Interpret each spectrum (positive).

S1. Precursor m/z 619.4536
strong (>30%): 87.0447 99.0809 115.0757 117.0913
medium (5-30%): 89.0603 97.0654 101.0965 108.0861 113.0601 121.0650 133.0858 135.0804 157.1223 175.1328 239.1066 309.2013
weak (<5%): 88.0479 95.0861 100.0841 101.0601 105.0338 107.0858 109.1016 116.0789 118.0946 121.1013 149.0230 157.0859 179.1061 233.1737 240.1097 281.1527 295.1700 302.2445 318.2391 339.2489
Small ions: 121.0650 C8H9O+, 117.0913 C6H13O2+, 115.0757 C6H11O2+, 113.0601 C6H9O2+, 101.0965 C6H13O+, 99.0809 C6H11O+, 97.0654 C6H9O+, 89.0603 C4H9O2+, 87.0447 C4H7O2+. Often a marker: 89.0603 (polyethylene glycol unit); isomers are possible. Observed at 31.0 min.

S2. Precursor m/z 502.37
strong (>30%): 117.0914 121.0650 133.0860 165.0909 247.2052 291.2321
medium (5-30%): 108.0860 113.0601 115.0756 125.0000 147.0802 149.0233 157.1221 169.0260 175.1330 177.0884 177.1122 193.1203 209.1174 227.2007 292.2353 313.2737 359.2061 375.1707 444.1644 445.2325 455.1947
Small ions: 121.0650 C8H9O+, 117.0914 C6H13O2+, 115.0756 C6H11O2+, 113.0601 C6H9O2+. Observed at 31.0 min.

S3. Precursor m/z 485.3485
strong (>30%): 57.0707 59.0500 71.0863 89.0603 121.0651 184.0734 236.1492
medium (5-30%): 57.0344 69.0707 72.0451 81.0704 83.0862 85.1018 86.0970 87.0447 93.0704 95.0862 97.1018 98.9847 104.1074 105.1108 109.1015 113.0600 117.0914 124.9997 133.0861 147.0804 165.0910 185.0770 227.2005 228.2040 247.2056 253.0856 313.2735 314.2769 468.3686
Small ions: 121.0651 C8H9O+, 117.0914 C6H13O2+, 113.0600 C6H9O2+, 109.1015 C8H13+, 104.1074 C5H14NO+, 97.1018 C7H13+, 95.0862 C7H11+, 93.0704 C7H9+, 89.0603 C4H9O2+, 87.0447 C4H7O2+, 86.0970 C5H12N+, 85.1018 C6H13+, 83.0862 C6H11+, 81.0704 C6H9+, 72.0451 C3H6NO+, 71.0863 C5H11+, 69.0707 C5H9+, 59.0500 C3H7O+, 57.0707 C4H9+. Often a marker: 104.1074 (choline), 89.0603 (polyethylene glycol unit); isomers are possible. Observed at 31.0 min.

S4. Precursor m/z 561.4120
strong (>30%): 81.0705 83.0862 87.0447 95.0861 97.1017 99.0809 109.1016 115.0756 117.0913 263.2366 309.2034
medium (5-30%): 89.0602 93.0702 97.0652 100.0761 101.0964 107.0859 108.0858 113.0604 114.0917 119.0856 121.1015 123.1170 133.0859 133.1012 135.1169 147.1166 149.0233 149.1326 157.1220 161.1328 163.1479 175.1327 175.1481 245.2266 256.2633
Small ions: 161.1328 C12H17+, 149.1326 C11H17+, 135.1169 C10H15+, 123.1170 C9H15+, 121.1015 C9H13+, 119.0856 C9H11+, 117.0913 C6H13O2+, 115.0756 C6H11O2+, 114.0917 C6H12NO+, 113.0604 C6H9O2+, 109.1016 C8H13+, 107.0859 C8H11+, 101.0964 C6H13O+, 100.0761 C5H10NO+, 99.0809 C6H11O+, 97.1017 C7H13+, 97.0652 C6H9O+, 95.0861 C7H11+, 93.0702 C7H9+, 89.0602 C4H9O2+, 87.0447 C4H7O2+, 83.0862 C6H11+, 81.0705 C6H9+. Often a marker: 89.0602 (polyethylene glycol unit); isomers are possible. Observed at 31.0 min.

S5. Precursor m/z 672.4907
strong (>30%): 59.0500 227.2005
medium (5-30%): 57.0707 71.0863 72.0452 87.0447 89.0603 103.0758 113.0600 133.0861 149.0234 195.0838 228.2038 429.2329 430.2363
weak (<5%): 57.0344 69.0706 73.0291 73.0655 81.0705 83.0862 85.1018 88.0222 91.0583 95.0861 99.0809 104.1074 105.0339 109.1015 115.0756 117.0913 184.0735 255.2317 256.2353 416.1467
Small ions: 113.0600 C6H9O2+, 103.0758 C5H11O2+, 89.0603 C4H9O2+, 87.0447 C4H7O2+, 72.0452 C3H6NO+, 71.0863 C5H11+, 59.0500 C3H7O+, 57.0707 C4H9+. Often a marker: 89.0603 (polyethylene glycol unit); isomers are possible. Observed at 31.0 min.

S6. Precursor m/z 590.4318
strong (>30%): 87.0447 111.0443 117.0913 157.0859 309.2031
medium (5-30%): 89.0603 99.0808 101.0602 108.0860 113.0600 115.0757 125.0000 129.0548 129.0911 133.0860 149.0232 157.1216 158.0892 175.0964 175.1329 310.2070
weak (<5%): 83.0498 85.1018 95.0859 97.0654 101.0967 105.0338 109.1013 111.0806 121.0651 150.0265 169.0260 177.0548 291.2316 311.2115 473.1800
Small ions: 129.0548 C6H9O3+, 117.0913 C6H13O2+, 115.0757 C6H11O2+, 113.0600 C6H9O2+, 111.0443 C6H7O2+, 101.0602 C5H9O2+, 99.0808 C6H11O+, 89.0603 C4H9O2+, 87.0447 C4H7O2+. Often a marker: 89.0603 (polyethylene glycol unit); isomers are possible. Observed at 31.0 min.

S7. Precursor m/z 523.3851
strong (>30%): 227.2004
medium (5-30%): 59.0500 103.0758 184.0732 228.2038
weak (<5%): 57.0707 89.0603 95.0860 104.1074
Small ions: 103.0758 C5H11O2+, 59.0500 C3H7O+. Observed at 31.0 min.

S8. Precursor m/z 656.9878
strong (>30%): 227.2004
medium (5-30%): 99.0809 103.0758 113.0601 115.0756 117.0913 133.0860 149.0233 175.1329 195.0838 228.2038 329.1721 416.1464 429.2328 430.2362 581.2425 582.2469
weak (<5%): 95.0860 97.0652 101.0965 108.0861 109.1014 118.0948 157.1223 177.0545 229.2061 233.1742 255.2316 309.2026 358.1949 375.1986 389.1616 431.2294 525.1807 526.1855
Small ions: 117.0913 C6H13O2+, 115.0756 C6H11O2+, 113.0601 C6H9O2+, 103.0758 C5H11O2+, 99.0809 C6H11O+. Observed at 31.0 min.

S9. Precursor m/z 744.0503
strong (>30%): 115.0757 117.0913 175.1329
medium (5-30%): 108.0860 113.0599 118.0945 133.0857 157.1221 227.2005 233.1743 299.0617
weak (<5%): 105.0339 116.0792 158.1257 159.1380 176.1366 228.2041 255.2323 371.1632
Small ions: 117.0913 C6H13O2+, 115.0757 C6H11O2+, 113.0599 C6H9O2+. Observed at 31.0 min.

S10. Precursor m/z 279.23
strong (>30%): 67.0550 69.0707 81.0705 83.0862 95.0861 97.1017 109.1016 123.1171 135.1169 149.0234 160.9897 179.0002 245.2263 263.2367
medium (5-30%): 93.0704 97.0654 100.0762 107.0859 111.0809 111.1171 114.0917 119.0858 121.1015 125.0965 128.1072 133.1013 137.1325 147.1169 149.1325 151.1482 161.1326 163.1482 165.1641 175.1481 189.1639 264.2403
Small ions: 161.1326 C12H17+, 151.1482 C11H19+, 147.1169 C11H15+, 137.1325 C10H17+, 135.1169 C10H15+, 111.1171 C8H15+, 97.1017 C7H13+, 83.0862 C6H11+, 69.0707 C5H9+, 67.0550 C5H7+. Observed at 31.0 min.

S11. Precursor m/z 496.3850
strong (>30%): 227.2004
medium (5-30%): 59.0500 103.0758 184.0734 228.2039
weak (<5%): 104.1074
Small ions: 103.0758 C5H11O2+, 59.0500 C3H7O+. Observed at 31.0 min.

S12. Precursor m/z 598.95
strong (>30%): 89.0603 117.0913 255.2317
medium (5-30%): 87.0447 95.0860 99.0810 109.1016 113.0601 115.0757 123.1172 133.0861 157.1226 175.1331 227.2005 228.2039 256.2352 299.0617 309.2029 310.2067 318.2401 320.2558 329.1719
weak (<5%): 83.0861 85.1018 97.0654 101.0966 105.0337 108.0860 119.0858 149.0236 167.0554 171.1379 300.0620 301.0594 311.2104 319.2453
Small ions: 157.1226 C9H17O2+, 123.1172 C9H15+, 117.0913 C6H13O2+, 115.0757 C6H11O2+, 113.0601 C6H9O2+, 109.1016 C8H13+, 99.0810 C6H11O+, 95.0860 C7H11+, 89.0603 C4H9O2+, 87.0447 C4H7O2+. Often a marker: 89.0603 (polyethylene glycol unit); isomers are possible. Observed at 31.0 min.

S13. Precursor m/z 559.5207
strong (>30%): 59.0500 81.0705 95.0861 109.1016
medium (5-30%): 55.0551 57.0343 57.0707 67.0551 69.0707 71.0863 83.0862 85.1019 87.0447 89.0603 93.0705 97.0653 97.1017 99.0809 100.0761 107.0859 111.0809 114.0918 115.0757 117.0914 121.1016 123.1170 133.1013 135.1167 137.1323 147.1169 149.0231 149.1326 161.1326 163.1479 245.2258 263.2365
Small ions: 161.1326 C12H17+, 149.1326 C11H17+, 147.1169 C11H15+, 123.1170 C9H15+, 121.1016 C9H13+, 117.0914 C6H13O2+, 115.0757 C6H11O2+, 114.0918 C6H12NO+, 111.0809 C7H11O+, 109.1016 C8H13+, 107.0859 C8H11+, 100.0761 C5H10NO+, 99.0809 C6H11O+, 97.1017 C7H13+, 97.0653 C6H9O+, 95.0861 C7H11+, 93.0705 C7H9+, 89.0603 C4H9O2+, 87.0447 C4H7O2+, 85.1019 C6H13+, 83.0862 C6H11+, 81.0705 C6H9+, 71.0863 C5H11+, 69.0707 C5H9+, 67.0551 C5H7+, 59.0500 C3H7O+, 57.0343 C3H5O+. Often a marker: 89.0603 (polyethylene glycol unit); isomers are possible. Observed at 31.1 min.

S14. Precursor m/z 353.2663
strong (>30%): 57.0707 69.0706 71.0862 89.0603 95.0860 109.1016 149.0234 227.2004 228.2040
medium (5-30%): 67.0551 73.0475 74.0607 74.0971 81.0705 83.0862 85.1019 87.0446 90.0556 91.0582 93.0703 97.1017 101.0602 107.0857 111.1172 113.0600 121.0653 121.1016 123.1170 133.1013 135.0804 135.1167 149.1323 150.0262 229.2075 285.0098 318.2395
Small ions: 123.1170 C9H15+, 121.1016 C9H13+, 121.0653 C8H9O+, 113.0600 C6H9O2+, 111.1172 C8H15+, 109.1016 C8H13+, 107.0857 C8H11+, 101.0602 C5H9O2+, 97.1017 C7H13+, 95.0860 C7H11+, 93.0703 C7H9+, 90.0556 C3H8NO2+, 89.0603 C4H9O2+, 87.0446 C4H7O2+, 85.1019 C6H13+, 83.0862 C6H11+, 81.0705 C6H9+, 74.0971 C4H12N+, 74.0607 C3H8NO+, 71.0862 C5H11+, 69.0706 C5H9+. Often a marker: 89.0603 (polyethylene glycol unit); isomers are possible. Observed at 31.1 min.

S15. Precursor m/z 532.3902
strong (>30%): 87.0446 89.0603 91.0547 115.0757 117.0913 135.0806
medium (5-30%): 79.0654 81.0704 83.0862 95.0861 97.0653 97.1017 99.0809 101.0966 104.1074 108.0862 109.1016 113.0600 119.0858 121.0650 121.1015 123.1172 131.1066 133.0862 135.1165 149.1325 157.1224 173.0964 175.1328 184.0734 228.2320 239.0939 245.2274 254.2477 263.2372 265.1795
Small ions: 123.1172 C9H15+, 121.1015 C9H13+, 121.0650 C8H9O+, 119.0858 C9H11+, 117.0913 C6H13O2+, 115.0757 C6H11O2+, 113.0600 C6H9O2+, 109.1016 C8H13+, 104.1074 C5H14NO+, 101.0966 C6H13O+, 99.0809 C6H11O+, 97.1017 C7H13+, 97.0653 C6H9O+, 95.0861 C7H11+, 91.0547 C7H7+, 89.0603 C4H9O2+, 87.0446 C4H7O2+, 83.0862 C6H11+, 81.0704 C6H9+. Often a marker: 104.1074 (choline), 91.0547 (benzyl or tropylium), 89.0603 (polyethylene glycol unit); isomers are possible. Observed at 31.1 min.

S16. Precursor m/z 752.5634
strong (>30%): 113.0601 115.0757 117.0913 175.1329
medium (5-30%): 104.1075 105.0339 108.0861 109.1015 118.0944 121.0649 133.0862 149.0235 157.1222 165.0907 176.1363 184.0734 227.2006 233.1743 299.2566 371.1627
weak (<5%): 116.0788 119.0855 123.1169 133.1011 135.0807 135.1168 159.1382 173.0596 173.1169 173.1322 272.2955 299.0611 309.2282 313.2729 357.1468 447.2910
Small ions: 121.0649 C8H9O+, 117.0913 C6H13O2+, 115.0757 C6H11O2+, 113.0601 C6H9O2+, 109.1015 C8H13+, 104.1075 C5H14NO+. Observed at 31.0 min.

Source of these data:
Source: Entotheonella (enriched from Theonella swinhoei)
Mass spectrometer: Q Exactive
Project: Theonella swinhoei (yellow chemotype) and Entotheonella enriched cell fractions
